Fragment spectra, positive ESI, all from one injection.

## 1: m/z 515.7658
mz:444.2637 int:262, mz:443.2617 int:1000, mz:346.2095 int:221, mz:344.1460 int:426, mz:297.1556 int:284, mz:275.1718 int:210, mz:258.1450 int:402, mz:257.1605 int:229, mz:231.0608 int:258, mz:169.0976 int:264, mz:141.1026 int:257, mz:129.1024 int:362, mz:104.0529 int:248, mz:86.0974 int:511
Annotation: By mass alone: 86.0974 C5H12N+. Possible markers: 86.0974 (leucine or isoleucine immonium). Eluted at 204 s.

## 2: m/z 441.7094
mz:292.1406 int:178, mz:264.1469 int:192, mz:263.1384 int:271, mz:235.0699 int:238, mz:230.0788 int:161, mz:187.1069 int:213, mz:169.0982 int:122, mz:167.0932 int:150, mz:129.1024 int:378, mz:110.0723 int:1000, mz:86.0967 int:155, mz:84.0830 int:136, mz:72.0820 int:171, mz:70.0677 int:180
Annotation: By mass alone: 86.0967 C5H12N+, 72.0820 C4H10N+. Possible markers: 86.0967 (leucine or isoleucine immonium). Eluted at 196 s.

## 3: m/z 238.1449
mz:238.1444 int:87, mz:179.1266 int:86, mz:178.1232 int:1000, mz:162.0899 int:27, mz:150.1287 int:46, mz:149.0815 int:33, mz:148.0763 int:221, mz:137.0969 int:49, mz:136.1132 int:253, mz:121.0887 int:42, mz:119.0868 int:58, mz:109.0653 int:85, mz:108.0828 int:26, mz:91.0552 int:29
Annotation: Likely formula C13H19NO3 ([M+H]+, ion C13H20NO3+). Eluted at 328 s.
Peak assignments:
- 238.1444 precursor
- 178.1232 C11H16NO+ (loss of C2H4O2)
- 150.1287 C10H16N+ (loss of C3H4O3)
- 148.0763 C9H10NO+ (loss of C4H10O2)
- 137.0969 C9H13O+
- 136.1132 C9H14N+
- 119.0868 C9H11+
- 109.0653 C7H9O+

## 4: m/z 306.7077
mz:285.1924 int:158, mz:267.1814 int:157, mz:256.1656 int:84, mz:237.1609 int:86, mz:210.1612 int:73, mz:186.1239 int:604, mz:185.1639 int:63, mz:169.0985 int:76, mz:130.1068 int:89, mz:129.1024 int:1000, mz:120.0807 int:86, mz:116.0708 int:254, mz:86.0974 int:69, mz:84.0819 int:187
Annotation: By mass alone: 86.0974 C5H12N+, 84.0819 C5H10N+. Possible markers: 84.0819 (lysine or pipecolate immonium). Eluted at 191 s.

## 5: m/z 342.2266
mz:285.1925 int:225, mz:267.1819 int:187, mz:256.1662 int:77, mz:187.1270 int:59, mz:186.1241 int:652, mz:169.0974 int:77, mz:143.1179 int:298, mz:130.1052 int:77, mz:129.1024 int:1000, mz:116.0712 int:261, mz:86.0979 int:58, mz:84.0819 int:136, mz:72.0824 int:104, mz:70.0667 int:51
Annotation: By mass alone: 116.0712 C5H10NO2+, 84.0819 C5H10N+. Eluted at 201 s.

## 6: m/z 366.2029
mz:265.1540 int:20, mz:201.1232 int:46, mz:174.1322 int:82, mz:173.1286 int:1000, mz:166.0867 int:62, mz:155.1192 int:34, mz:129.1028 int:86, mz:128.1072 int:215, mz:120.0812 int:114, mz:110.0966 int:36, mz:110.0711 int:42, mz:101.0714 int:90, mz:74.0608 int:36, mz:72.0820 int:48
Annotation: [M+H]+ of C18H27N3O5; a weak lead is Thr-Val-Phe, CC(C)C(NC(=O)C(N)C(C)O)C(=O)NC(Cc1ccccc1)C(=O)O or something close to it. Eluted at 191 s.
Chance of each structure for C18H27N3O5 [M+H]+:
- Thr-Val-Phe, CC(C)C(NC(=O)C(N)C(C)O)C(=O)NC(Cc1ccccc1)C(=O)O, p=0.53
- something else, p=0.47
Peak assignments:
- 201.1232 C9H17N2O3+
- 173.1286 C8H17N2O2+
- 166.0867 C9H12NO2+
- 128.1072 C7H14NO+
- 120.0812 C8H10N+
- 110.0711 C5H8N3+
- 101.0714 C4H9N2O+
- 72.0820 C4H10N+

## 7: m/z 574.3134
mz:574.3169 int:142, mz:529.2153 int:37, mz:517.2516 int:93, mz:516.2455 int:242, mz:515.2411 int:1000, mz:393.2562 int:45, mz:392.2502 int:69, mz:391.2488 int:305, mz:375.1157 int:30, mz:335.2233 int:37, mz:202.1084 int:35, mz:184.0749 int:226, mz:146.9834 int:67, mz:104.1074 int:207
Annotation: Tentatively the lipid PC 18:1;O (C26H50NO9P, [M+Na]+). Eluted at 320 s.
Peak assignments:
- 515.2411 C23H41NaO9P+ (loss of C3H9N)
- 146.9834 C2H5NaO4P+
- 104.1074 C5H14NO+

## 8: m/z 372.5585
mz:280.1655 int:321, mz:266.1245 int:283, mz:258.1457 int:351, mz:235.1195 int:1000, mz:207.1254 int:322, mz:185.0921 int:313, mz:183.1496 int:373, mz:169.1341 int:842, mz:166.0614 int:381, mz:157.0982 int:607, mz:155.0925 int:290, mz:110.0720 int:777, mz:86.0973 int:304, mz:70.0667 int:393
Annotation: By mass alone: 86.0973 C5H12N+. Possible markers: 86.0973 (leucine or isoleucine immonium). Eluted at 208 s.

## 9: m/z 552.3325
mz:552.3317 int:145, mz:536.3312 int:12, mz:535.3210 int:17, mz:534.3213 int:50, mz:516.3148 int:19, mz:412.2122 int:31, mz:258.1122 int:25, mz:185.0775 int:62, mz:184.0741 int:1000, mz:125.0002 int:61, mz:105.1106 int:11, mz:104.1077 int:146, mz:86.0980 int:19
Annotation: Tentatively the lipid LPC 18:2;O2 (C26H50NO9P, [M+H]+). Eluted at 317 s.
Peak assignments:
- 552.3317 precursor
- 534.3213 C26H49NO8P+ (loss of H2O)
- 184.0741 C5H15NO4P+
- 125.0002 C2H6O4P+
- 104.1077 C5H14NO+

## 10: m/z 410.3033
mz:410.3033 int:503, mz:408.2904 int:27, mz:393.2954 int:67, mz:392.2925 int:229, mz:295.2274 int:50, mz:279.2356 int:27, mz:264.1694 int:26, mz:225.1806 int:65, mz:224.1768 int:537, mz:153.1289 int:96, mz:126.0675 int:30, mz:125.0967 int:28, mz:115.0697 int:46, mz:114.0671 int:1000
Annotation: Tentative composition C22H40N3O4+. This scan alone may not settle the call. Eluted at 330 s.
Peak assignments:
- 410.3033 precursor
- 392.2925 C22H38N3O3+ (loss of H2O)
- 295.2274 C18H31O3+
- 224.1768 C12H22N3O+
- 153.1289 C10H17O+
- 114.0671 C4H8N3O+

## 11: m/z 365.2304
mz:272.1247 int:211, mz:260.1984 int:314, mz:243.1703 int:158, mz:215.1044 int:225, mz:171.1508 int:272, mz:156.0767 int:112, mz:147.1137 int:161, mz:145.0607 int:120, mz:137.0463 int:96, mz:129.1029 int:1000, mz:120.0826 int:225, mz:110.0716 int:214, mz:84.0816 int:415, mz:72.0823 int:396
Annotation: By mass alone: 171.1508 C9H19N2O+, 156.0767 C6H10N3O2+, 145.0607 C5H9N2O3+, 110.0716 C5H8N3+, 84.0816 C5H10N+. Possible markers: 110.0716 (histidine immonium), 84.0816 (lysine or pipecolate immonium). Eluted at 213 s.

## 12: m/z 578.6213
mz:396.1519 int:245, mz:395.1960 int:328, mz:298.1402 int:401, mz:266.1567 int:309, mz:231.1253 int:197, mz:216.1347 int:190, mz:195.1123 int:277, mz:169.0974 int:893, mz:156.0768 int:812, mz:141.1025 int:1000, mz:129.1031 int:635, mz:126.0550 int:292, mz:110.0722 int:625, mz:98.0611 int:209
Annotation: By mass alone: 156.0768 C6H10N3O2+, 98.0611 C5H8NO+. Eluted at 208 s.

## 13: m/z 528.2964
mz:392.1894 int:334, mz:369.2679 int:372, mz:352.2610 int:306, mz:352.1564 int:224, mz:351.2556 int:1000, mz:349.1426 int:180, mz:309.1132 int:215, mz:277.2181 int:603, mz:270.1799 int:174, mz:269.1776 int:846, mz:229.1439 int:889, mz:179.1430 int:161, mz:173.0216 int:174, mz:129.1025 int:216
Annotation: Tentative composition C23H47NO10P+. Eluted at 270 s.
Peak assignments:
- 351.2556 C21H35O4+
- 309.1132 C12H22O7P+
- 277.2181 C18H29O2+
- 269.1776 C15H25O4+
- 229.1439 C12H21O4+
- 179.1430 C12H19O+
- 173.0216 C3H10O6P+

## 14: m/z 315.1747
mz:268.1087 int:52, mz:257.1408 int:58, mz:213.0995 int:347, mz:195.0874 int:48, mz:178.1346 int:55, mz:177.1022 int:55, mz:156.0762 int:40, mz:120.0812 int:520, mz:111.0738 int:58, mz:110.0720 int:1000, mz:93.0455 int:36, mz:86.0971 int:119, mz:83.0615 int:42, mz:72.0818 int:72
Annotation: By mass alone: 120.0812 C8H10N+, 86.0971 C5H12N+, 72.0818 C4H10N+. Possible markers: 120.0812 (phenylalanine immonium). Eluted at 209 s.

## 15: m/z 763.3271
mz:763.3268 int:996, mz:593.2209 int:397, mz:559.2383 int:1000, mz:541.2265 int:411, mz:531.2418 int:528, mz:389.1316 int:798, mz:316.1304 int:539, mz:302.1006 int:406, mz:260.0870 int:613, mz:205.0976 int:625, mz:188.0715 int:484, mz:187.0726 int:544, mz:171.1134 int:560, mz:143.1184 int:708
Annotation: Tentative composition C33H47N8O13+. Eluted at 225 s.
Peak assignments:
- 763.3268 precursor
- 205.0976 C11H13N2O2+
- 188.0715 C11H10NO2+
- 171.1134 C8H15N2O2+
- 143.1184 C7H15N2O+

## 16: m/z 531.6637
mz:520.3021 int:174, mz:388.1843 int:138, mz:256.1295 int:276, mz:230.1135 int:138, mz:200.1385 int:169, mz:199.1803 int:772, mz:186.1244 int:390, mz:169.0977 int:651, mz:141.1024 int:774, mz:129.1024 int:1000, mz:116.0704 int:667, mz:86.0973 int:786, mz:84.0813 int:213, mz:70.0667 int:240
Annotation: By mass alone: 116.0704 C5H10NO2+, 86.0973 C5H12N+, 84.0813 C5H10N+. Possible markers: 86.0973 (leucine or isoleucine immonium), 84.0813 (lysine or pipecolate immonium). Eluted at 230 s.

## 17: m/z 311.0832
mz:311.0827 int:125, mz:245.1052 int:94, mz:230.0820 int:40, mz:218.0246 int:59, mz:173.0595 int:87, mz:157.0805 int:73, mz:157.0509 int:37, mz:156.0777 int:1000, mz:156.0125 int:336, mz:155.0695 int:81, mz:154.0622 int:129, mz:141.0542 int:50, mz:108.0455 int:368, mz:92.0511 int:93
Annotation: Likely Sulfadimethoxine, COc1cc(NS(=O)(=O)c2ccc(N)cc2)nc(OC)n1 (C12H14N4O4S, [M+H]+). Eluted at 261 s.
Chance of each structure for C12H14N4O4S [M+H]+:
- Sulfadimethoxine, COc1cc(NS(=O)(=O)c2ccc(N)cc2)nc(OC)n1, p=0.79
- sulphamoprine, COc1cc(OC)nc(NS(=O)(=O)c2ccc(N)cc2)n1, p=0.09
- Sulfadoxine, COc1ncnc(NS(=O)(=O)c2ccc(N)cc2)c1OC, p=0.05
- something else, p=0.07
Peak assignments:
- 311.0827 precursor
- 245.1052 C12H13N4O2+ (loss of H2O2S)
- 218.0246 C6H8N3O4S+ (loss of C6H7N)
- 156.0777 C6H10N3O2+
- 156.0125 C6H6NO2S+
- 154.0622 C6H8N3O2+
- 108.0455 C6H6NO+

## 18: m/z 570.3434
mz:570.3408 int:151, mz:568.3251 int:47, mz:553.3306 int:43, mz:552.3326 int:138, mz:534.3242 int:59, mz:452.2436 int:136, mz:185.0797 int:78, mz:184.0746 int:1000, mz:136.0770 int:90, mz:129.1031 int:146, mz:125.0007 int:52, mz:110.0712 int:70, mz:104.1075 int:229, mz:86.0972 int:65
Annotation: Neutral losses: H2O to 552.3326. By mass alone: 136.0770 C8H10NO+, 110.0712 C5H8N3+, 104.1075 C5H14NO+, 86.0972 C5H12N+. Possible markers: 104.1075 (choline). Eluted at 279 s.

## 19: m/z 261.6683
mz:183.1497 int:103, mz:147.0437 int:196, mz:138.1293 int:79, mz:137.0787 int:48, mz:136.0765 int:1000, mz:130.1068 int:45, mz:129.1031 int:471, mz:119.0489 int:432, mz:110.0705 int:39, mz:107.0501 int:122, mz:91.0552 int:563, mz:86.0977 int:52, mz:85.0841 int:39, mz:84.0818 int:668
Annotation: Not annotated. Eluted at 194 s.

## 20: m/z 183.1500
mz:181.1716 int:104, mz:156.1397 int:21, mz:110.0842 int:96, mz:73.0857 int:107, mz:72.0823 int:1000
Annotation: Tentative composition C10H19N2O+. The call may need more than this one scan. Much of the strong signal is not assigned to this ion. Eluted at 243 s.

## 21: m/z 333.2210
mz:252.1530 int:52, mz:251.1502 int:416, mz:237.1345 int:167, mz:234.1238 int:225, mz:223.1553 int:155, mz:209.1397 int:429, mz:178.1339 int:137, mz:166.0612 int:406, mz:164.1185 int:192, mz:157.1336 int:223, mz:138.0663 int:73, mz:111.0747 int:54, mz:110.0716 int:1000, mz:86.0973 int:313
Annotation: By mass alone: 110.0716 C5H8N3+, 86.0973 C5H12N+. Possible markers: 110.0716 (histidine immonium), 86.0973 (leucine or isoleucine immonium). Eluted at 235 s.

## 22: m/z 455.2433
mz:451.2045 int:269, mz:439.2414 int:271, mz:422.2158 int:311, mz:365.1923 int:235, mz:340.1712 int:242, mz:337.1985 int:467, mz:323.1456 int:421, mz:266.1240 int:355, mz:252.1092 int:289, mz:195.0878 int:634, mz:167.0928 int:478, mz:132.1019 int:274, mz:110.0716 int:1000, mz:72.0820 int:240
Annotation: By mass alone: 110.0716 C5H8N3+, 72.0820 C4H10N+. Possible markers: 110.0716 (histidine immonium). Eluted at 186 s.

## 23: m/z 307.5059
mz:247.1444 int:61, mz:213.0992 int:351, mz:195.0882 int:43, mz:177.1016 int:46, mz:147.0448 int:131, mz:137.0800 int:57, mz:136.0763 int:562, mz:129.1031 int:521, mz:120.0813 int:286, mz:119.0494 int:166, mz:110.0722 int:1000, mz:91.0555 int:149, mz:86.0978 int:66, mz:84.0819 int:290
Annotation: By mass alone: 91.0555 C7H7+, 86.0978 C5H12N+, 84.0819 C5H10N+. Possible markers: 84.0819 (lysine or pipecolate immonium). Eluted at 213 s.

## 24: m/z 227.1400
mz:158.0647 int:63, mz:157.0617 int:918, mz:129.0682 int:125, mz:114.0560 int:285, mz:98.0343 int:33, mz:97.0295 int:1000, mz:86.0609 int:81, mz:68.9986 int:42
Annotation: [M+H]+ of C11H18N2O3; best candidate, uncertain: pentobarbital, CCCC(C)C1(CC)C(=O)NC(=O)NC1=O. Class: Azolidines. Eluted at 282 s.
Chance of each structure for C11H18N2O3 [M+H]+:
- pentobarbital, CCCC(C)C1(CC)C(=O)NC(=O)NC1=O, p=0.58
- 5-ethyl-5-pentan-3-yl-1,3-diazinane-2,4,6-trione, CCC(CC)C1(CC)C(=O)NC(=O)NC1=O, p=0.06
- Amobarbital, CCC1(CCC(C)C)C(=O)N=C(O)NC1=O, p=0.06
- 5-ethyl-1-pentan-2-yl-1,3-diazinane-2,4,6-trione, CCCC(C)N1C(=O)NC(=O)C(CC)C1=O, p=0.05
- something else, p=0.25
Peak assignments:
- 157.0617 C6H9N2O3+ (loss of C5H10)
- 114.0560 C5H8NO2+
- 97.0295 C5H5O2+
- 86.0609 C4H8NO+

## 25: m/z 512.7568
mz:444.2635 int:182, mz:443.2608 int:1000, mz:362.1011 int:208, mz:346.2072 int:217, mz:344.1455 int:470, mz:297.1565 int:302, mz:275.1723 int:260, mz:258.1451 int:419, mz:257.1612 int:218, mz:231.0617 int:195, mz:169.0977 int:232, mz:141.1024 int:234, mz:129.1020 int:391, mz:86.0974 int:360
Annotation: By mass alone: 86.0974 C5H12N+. Possible markers: 86.0974 (leucine or isoleucine immonium). Eluted at 203 s.

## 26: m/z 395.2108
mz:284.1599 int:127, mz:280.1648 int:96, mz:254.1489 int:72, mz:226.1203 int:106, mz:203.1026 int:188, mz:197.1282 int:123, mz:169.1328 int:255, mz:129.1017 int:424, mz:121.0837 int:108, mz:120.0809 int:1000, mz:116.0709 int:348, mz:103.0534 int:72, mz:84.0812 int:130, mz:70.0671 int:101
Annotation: By mass alone: 120.0809 C8H10N+, 116.0709 C5H10NO2+, 84.0812 C5H10N+. Possible markers: 120.0809 (phenylalanine immonium). Eluted at 187 s.

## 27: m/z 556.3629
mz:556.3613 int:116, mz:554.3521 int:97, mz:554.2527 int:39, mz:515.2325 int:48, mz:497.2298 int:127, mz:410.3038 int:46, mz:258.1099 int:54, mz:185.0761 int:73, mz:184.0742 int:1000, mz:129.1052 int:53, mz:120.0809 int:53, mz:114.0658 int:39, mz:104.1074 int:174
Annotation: Tentatively the lipid LPC 18:0;O2 (C26H54NO9P, [M+H]+). Eluted at 334 s.
Peak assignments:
- 556.3613 precursor
- 410.3038 C20H45NO5P+
- 258.1099 C8H21NO6P+
- 184.0742 C5H15NO4P+
- 120.0809 C8H10N+
- 104.1074 C5H14NO+

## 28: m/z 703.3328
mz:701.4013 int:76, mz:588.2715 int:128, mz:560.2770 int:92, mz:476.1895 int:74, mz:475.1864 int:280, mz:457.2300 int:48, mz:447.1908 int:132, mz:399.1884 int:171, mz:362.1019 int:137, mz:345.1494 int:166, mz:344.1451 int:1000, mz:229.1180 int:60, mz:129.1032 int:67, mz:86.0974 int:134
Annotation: Likely formula C30H50N6O11S ([M+H]+, ion C30H51N6O11S+). Eluted at 236 s.
Peak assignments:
- 86.0974 C5H12N+

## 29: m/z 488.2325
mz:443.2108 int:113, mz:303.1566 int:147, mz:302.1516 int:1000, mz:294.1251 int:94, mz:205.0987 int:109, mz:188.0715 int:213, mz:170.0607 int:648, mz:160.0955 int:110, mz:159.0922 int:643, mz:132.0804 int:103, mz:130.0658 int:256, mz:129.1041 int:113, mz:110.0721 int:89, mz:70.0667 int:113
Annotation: Likely NC(Cc1c[nH]c2ccccc12)C(=O)N1CCCC1C(=O)NC(Cc1c[nH]c2ccccc12)C(=O)O or a close isomer (C27H29N5O4, [M+H]+). Eluted at 263 s.
Chance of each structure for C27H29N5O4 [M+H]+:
- NC(Cc1c[nH]c2ccccc12)C(=O)N1CCCC1C(=O)NC(Cc1c[nH]c2ccccc12)C(=O)O, p=0.73
- something else, p=0.27
Peak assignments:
- 443.2108 C26H27N4O3+ (loss of CH3NO)
- 302.1516 C16H20N3O3+
- 294.1251 C17H16N3O2+
- 205.0987 C11H13N2O2+
- 188.0715 C11H10NO2+
- 170.0607 C11H8NO+
- 159.0922 C10H11N2+
- 130.0658 C9H8N+
- 110.0721 C5H8N3+

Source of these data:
Source given for the study: food metagenome
Instrument: maXis
Method: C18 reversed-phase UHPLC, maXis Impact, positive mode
Extract: ethanol
Material: beef
Title: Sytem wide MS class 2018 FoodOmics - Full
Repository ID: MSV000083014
